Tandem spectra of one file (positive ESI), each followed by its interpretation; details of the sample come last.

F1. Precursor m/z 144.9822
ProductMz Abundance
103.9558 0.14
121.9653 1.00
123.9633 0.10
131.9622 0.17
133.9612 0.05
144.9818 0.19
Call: Likely inorganic or metal-containing ion. Elutes at 10.0 min.

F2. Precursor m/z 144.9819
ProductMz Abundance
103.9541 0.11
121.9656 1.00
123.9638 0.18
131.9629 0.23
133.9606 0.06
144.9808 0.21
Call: Likely inorganic or metal-containing ion. Elutes at 10.0 min.

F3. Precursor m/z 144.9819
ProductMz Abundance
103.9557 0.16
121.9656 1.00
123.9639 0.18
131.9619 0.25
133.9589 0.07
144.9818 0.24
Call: Likely inorganic or metal-containing ion. Elutes at 10.0 min.

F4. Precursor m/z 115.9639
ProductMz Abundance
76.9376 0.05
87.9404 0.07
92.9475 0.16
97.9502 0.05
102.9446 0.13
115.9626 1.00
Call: Likely inorganic or metal-containing ion. Elutes at 10.0 min.

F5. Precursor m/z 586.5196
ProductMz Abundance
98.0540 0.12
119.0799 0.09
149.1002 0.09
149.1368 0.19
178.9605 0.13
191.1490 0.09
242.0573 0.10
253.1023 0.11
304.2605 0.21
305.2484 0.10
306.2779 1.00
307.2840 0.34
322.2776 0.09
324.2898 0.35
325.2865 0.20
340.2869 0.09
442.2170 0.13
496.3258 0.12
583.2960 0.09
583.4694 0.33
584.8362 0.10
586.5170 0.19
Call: Ion formula probably C38H68NO3+. Elutes at 9.9 min.

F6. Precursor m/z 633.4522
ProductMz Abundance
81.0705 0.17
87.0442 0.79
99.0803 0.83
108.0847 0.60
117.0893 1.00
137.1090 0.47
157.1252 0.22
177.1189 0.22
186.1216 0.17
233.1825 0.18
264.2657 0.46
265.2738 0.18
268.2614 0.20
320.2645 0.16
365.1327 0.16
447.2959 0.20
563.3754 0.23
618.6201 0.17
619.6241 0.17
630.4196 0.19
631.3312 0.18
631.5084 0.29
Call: By mass alone: 99.0803 C6H11O+, 87.0442 C4H7O2+. Formula: undetermined. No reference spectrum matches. Elutes at 9.9 min.

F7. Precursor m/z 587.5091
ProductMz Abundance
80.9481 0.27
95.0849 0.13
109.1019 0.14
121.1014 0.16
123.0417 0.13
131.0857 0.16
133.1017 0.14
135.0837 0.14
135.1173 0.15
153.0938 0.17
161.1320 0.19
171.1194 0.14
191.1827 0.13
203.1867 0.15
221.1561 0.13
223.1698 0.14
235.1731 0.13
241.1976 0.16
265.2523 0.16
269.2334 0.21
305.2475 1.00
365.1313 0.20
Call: By mass alone: 161.1320 C12H17+, 131.0857 C10H11+, 121.1014 C9H13+, 95.0849 C7H11+. Formula: undetermined. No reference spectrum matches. Elutes at 10.0 min.

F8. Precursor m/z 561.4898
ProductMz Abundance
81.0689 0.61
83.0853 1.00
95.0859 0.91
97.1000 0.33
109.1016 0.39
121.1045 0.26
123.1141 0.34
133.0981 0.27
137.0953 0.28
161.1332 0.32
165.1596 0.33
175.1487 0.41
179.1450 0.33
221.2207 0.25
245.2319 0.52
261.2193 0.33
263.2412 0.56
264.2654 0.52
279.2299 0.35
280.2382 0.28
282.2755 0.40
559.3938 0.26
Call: Ion formula probably C36H65O4+. A better scan would help confirm this. Elutes at 9.9 min.

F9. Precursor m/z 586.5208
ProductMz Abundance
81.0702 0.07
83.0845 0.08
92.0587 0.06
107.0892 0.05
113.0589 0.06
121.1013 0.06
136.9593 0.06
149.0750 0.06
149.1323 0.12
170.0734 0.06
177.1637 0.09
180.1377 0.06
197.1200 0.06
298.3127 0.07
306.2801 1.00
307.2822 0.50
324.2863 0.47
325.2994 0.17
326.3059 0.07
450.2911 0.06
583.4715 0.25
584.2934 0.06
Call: Ion formula probably C38H68NO3+. A better scan would help confirm this. Elutes at 9.9 min.

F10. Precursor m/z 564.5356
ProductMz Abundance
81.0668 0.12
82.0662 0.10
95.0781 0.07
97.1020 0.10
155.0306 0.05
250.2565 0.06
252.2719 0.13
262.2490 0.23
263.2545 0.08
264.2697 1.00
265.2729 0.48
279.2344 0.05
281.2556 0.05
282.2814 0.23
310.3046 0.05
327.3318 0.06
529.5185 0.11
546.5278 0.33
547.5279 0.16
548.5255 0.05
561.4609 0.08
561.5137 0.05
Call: The ion is C36H70NO3+. A better scan would help confirm this. Elutes at 9.9 min.

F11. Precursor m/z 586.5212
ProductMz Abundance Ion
109.1010 0.05 C8H13+
119.0857 0.05 C9H11+
133.0868 0.06
263.2385 0.04
306.2787 1.00 C20H36NO+
307.2839 0.24
324.2899 0.53 C20H38NO2+
325.2939 0.10
566.5494 0.07
583.4749 0.12
584.5715 0.05
586.5157 0.10 C38H68NO3+ precursor
Call: Ion formula probably C38H68NO3+. A better scan would help confirm this. Elutes at 9.9 min.

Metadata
Sample origin: Homo sapiens
MS platform: maXis
Material: stool
Treatment: antibiotic use within <1 month
Clinical group: born by C-section
Extract: 90% EtOH
Data set: CMI - UVA Fecal Metabolomics Longitudinal Dataset
Tags: CMI, GNPS, Fecal, Metabolomics
